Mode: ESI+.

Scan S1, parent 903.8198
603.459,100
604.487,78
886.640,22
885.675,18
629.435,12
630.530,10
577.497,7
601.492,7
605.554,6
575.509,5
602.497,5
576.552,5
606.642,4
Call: Ion formula probably C57H108NO6+. The selected precursor is its M+1 isotope peak. Observed at 24.3 min.

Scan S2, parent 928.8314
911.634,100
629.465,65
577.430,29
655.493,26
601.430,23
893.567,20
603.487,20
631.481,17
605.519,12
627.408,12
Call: Ion formula probably C59H110NO6+. Much of the strong signal is not assigned to this ion. Observed at 24.5 min.

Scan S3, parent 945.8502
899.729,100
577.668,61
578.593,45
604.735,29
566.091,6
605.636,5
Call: Ion formula probably C59H113N2O6+. This ion alone may not settle the call. Observed at 24.5 min.

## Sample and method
Sample origin: Mus musculus
Instrument: LTQ-FT Thermo Scientific
Study design: Lipid droplets were isolated from hepatocytes of mice that were fed normal chow, fasted, or fed a high-fat diet. Lipidomic profiles of triacylglycerols and phospholipids were compared to see how nutritional stress changes the lipid droplet lipidome.
Treatment: fed high-fat diet
Material: hepatocyte lipid droplets
Genotype: wild type
Method: TG positive mode LC-MS, LTQ ion trap
Title: MetaboLights MTBLS26 - GNPS Lipidomic analysis of lipid droplets from murine hepatocytes reveals distinct signatures for nutritional stress.
Keywords: murine
